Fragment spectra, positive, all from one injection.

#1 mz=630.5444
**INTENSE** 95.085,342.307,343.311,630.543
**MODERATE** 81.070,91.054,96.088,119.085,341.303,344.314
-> Low-mass fragments fit 119.085 C9H11+, 95.085 C7H11+, 91.054 C7H7+, 81.070 C6H9+. Commonly read as 91.054 (benzyl or tropylium), though other structures fit. No formula scored well. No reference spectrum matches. Elutes at 24.6 min.

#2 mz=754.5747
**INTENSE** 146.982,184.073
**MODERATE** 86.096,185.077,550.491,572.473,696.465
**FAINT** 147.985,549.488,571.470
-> Ion formula probably C43H81NO7P+. Elutes at 24.3 min.

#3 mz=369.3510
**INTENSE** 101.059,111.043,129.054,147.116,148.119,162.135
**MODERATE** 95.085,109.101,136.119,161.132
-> Ion formula probably C27H45+. This ion alone may not settle the call. Some main peaks are unassigned, so the spectrum may be mixed. Elutes at 24.4 min.

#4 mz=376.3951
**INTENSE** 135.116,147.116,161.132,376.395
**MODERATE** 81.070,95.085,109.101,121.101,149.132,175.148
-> Low-mass fragments fit 161.132 C12H17+, 149.132 C11H17+, 147.116 C11H15+, 135.116 C10H15+, 121.101 C9H13+, 109.101 C8H13+, 95.085 C7H11+, 81.070 C6H9+. Formula candidates: C26H50N+ (81% of fragment height). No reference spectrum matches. Elutes at 24.5 min.

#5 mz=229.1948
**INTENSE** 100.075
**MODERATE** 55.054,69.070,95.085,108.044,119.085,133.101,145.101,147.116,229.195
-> Ion formula probably C17H25+. This spectrum alone may not be enough to confirm it. Elutes at 24.5 min.

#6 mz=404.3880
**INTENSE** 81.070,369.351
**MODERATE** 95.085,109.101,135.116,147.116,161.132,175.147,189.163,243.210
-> Precursor loses H2O + NH3 to 369.351. Formula candidates: C27H50NO+ (92% of fragment height). If right, neutral C27H49NO, [M+H]+. If C27H50NO+: fragment formulas: 369.351 C27H45+, 189.163 C14H21+, 175.147 C13H19+, 161.132 C12H17+, 147.116 C11H15+, 135.116 C10H15+, 109.101 C8H13+, 95.085 C7H11+, 81.070 C6H9+. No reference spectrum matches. Elutes at 24.4 min.

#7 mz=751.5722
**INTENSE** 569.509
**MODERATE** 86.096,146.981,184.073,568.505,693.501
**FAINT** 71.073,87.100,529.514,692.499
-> Ion formula probably C41H81N2NaO6P+. Elutes at 24.6 min.

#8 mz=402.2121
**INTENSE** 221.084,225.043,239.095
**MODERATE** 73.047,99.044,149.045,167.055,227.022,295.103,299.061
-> Likely siloxane background ion. Estimated probability 0.95. Elutes at 24.5 min.

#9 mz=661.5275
**INTENSE** 264.268 [C18H34N+],502.498 [C34H64NO+],520.508 [C34H66NO2+]
**MODERATE** 280.263 [C18H34NO+]
**FAINT** 69.070,83.085,95.085,121.101 [C9H13+],135.116,600.473
-> Likely the lipid PE-Cer 34:1;O2 (C36H73N2O6P, [M+H]+). Estimated probability 0.83. Elutes at 24.8 min.

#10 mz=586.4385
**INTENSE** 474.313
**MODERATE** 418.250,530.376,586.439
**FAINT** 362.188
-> Precursor loses C4H8 to 530.376. Formula candidates: C36H61NO3P+ (100% of fragment height). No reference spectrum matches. Elutes at 24.2 min.

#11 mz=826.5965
**INTENSE** 645.485
**MODERATE** 86.096 [C5H12N+],146.982,184.073 [C5H15NO4P+],623.502 [C37H70NO4P+•],769.476
**FAINT** 185.076,186.078,305.982,513.237
-> Ion formula probably C46H85NO9P+. This spectrum alone may not be enough to confirm it. Estimated probability 0.50. Elutes at 24.2 min.

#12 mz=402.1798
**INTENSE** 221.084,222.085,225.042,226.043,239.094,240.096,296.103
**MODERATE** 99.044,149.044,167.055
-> Low-mass fragments fit 149.044 C5H9O5+, 99.044 C5H7O2+. No formula scored well. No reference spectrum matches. Elutes at 24.2 min.

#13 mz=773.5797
**INTENSE** 184.073 [C5H15NO4P+]
**MODERATE** 185.076,186.078
**FAINT** 86.096 [C5H12N+],125.000,187.080,490.046,584.563,773.584 [C42H82N2O8P+ precursor]
-> Likely the lipid PC 34:3 (C42H78NO8P, [M+NH4]+). This ion alone may not settle the call. Estimated probability 0.88. Elutes at 24.2 min.

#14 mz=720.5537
**INTENSE** 146.981,184.073 [C5H15NO4P+]
**MODERATE** 575.502 [C37H67O4+],597.483 [C32H70O7P+]
**FAINT** 81.070 [C6H9+],95.085 [C7H11+],109.101,123.116,185.076,465.235
-> Ion formula probably C39H79NO8P+. Class: Glycerophospholipids. Estimated probability 0.71. Elutes at 24.7 min.

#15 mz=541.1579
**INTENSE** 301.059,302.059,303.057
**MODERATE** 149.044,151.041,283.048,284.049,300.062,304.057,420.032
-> Low-mass fragments fit 149.044 C5H9O5+. No formula scored well. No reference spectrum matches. Elutes at 24.4 min.

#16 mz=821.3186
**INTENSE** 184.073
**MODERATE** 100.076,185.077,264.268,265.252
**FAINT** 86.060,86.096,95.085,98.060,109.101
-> Low-mass fragments fit 109.101 C8H13+, 100.076 C5H10NO+, 98.060 C5H8NO+, 95.085 C7H11+, 86.096 C5H12N+, 86.060 C4H8NO+. No formula scored well. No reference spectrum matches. Elutes at 24.2 min.

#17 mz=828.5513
**INTENSE** 184.073,645.485
**MODERATE** 86.096 [C5H12N+],146.981 [C2H5NaO4P+],623.503 [C41H67O4+],769.479
**FAINT** 185.076,291.914,513.238,828.550 [C46H80NNaO8P+ precursor]
-> A weak lead: PC 38:6, C46H80NO8P, [M+Na]+. Estimated probability 0.65. Elutes at 24.6 min.

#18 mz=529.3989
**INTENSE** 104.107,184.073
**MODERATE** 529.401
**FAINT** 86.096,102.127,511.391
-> Formula candidates: C32H53N2O4+ (81% of fragment height); C25H58N2O7P+ (92% of fragment height). If C32H53N2O4+: peaks explained: 104.107 C5H14NO+, 86.096 C5H12N+. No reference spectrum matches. Elutes at 24.5 min.

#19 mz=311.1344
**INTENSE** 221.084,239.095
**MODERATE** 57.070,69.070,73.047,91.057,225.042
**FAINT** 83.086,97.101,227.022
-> Likely siloxane background ion. Estimated probability 0.95. Elutes at 24.3 min.

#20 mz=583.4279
**INTENSE** 471.302 [C29H44O3P+]
**MODERATE** 415.240 [C25H36O3P+],527.365 [C33H52O3P+]
**FAINT** 145.082,216.122,407.261,583.426 [C37H60O3P+ precursor]
-> Ion C37H60O3P+, likely [M+H]+ of C37H59O3P; structure open. Estimated probability 0.83. Elutes at 24.3 min.
Ranked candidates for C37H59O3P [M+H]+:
- 0.10 CCCCC(CC)COP1Oc2c(cc(C(C)(C)C)cc2C(C)(C)C)Cc2cc(C(C)(C)C)cc(C(C)(C)C)c2O1
- 0.10 CCCCCCCCOP1Oc2c(cc(C(C)(C)C)cc2C(C)(C)C)Cc2cc(C(C)(C)C)cc(C(C)(C)C)c2O1
- 0.03 CCCCCCCCOc1c(C(C)(C)C)cc(C(C)(C)C)c2c1Cc1cc(C(C)(C)C)cc(C(C)(C)C)c1OPO2
- 0.77 something else

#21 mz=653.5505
**INTENSE** 95.085 [C7H11+],653.550 [C43H73O4+ precursor]
**MODERATE** 67.054 [C5H7+],81.069 [C6H9+],91.054 [C7H7+],93.069 [C7H9+],97.101 [C7H13+],105.069 [C8H9+],109.101 [C8H13+],131.085 [C10H11+]
-> Ion formula probably C43H73O4+. Class: Glycerolipids. Estimated probability 0.88. Elutes at 24.6 min.

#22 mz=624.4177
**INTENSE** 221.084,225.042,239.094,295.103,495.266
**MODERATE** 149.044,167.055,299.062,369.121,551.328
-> Low-mass fragments fit 149.044 C5H9O5+. No formula scored well. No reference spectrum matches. Elutes at 24.3 min.

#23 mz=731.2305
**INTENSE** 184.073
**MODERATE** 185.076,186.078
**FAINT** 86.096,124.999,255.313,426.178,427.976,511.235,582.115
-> Formula candidates: C34H39N2O16+ (83% of fragment height). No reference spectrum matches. Elutes at 24.8 min.

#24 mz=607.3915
**INTENSE** 495.266 [C30H40O4P+]
**MODERATE** 439.203 [C26H32O4P+],551.329 [C34H48O4P+]
**FAINT** 383.141 [C22H24O4P+],607.392 [C38H56O4P+ precursor]
-> Ion C38H56O4P+, likely [M+H]+ of C38H55O4P; structure open. Class: Organic phosphoric acids and derivatives. Estimated probability 0.88. Elutes at 24.3 min.
Ranked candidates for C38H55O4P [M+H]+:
- 0.16 CC(C)(C)c1ccc(OP(=O)(Oc2ccc(C(C)(C)C)cc2C(C)(C)C)Oc2ccc(C(C)(C)C)cc2C(C)(C)C)cc1 (in silico)
- 0.04 (2-tert-butylphenyl) bis(2,4-ditert-butylphenyl) phosphate, CC(C)(C)c1ccc(OP(=O)(Oc2ccccc2C(C)(C)C)Oc2ccc(C(C)(C)C)cc2C(C)(C)C)c(C(C)(C)C)c1
- 0.80 something else

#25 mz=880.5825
**INTENSE** 697.515
**MODERATE** 86.096 [C5H12N+],146.981 [C2H5NaO4P+],821.505 [C47H75NaO8P+]
**FAINT** 95.085 [C7H11+],184.073,309.375,362.388,675.534 [C45H71O4+],753.253
-> Likely the lipid PC 42:8 (C50H84NO8P, [M+Na]+). Estimated probability 0.76. Elutes at 24.2 min.

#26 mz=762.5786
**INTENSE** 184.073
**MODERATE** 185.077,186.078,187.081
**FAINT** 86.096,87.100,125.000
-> Ion formula probably C45H81NO6P+. This ion alone may not settle the call. Elutes at 24.7 min.

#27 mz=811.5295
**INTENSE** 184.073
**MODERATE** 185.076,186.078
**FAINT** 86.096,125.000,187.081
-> Ion formula probably C44H77NO10P+. What was isolated is the M+1 isotope of that ion. Estimated probability 0.69. Elutes at 24.4 min.

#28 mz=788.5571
**INTENSE** 95.085 [C7H11+],146.982 [C2H5NaO4P+],184.073,267.268 [C18H35O+],605.493 [C41H65O3+],729.486
**MODERATE** 81.070 [C6H9+],86.096 [C5H12N+],109.101 [C8H13+],310.275
-> Ion formula probably C44H80NNaO7P+. Class: Glycerophospholipids. Estimated probability 0.89. Elutes at 24.3 min.

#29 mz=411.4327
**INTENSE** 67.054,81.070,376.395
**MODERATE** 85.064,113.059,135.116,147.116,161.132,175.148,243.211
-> Precursor loses H2O + NH3 to 376.395. Low-mass fragments fit 161.132 C12H17+, 147.116 C11H15+, 135.116 C10H15+, 113.059 C6H9O2+, 85.064 C5H9O+, 81.070 C6H9+, 67.054 C5H7+. No formula scored well. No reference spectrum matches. Elutes at 24.3 min.

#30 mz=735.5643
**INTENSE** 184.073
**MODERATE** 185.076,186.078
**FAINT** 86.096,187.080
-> Formula candidates: C39H80N2O8P+ (93% of fragment height). If right, neutral C39H79N2O8P, [M+H]+. If C39H80N2O8P+: fragments: 184.073 C5H15NO4P+, 86.096 C5H12N+. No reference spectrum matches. Elutes at 24.2 min.

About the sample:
Organism or sample type: Homo sapiens
Acquired on: Orbitrap Eclipse
Study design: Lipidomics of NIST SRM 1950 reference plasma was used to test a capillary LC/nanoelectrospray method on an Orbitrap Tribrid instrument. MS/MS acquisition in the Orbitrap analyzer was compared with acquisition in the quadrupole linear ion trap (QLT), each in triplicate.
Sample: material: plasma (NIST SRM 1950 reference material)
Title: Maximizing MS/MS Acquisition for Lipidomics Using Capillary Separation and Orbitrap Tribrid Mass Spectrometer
Tags: lipidomics, nanoLC, tribrid instrument
